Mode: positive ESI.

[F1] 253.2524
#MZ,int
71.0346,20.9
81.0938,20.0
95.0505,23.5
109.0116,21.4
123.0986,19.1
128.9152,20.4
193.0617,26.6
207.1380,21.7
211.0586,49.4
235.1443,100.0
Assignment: The ion is C17H33O+. This scan alone may not settle the call. Retention 22.5 min.

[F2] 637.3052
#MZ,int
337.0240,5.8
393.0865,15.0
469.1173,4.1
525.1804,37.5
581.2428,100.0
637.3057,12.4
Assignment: Mass differences fit C4H8 to 581.2428. Formula candidates: C29H49O15+ (92% of fragment height). If right, neutral C29H48O15, [M+H]+. Under C29H49O15+: assigned ions: 581.2428 C25H41O15+, 525.1804 C21H33O15+. Retention 22.5 min.

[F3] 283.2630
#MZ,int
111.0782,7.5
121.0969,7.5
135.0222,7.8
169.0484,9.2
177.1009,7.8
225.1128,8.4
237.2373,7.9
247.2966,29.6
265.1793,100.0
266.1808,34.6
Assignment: Ion formula probably C18H35O2+. Retention 22.6 min.

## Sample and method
Organism or sample type: Homo sapiens
Instrument: LTQ Orbitrap Velos
Preparation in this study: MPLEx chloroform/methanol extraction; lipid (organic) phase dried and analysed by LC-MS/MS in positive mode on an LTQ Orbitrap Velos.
Material: Calu-3 2B4 cells
Time: 0 hours
Method: lipidomics, positive mode
Treatment: MERS-CoV expressing RFP infection
Data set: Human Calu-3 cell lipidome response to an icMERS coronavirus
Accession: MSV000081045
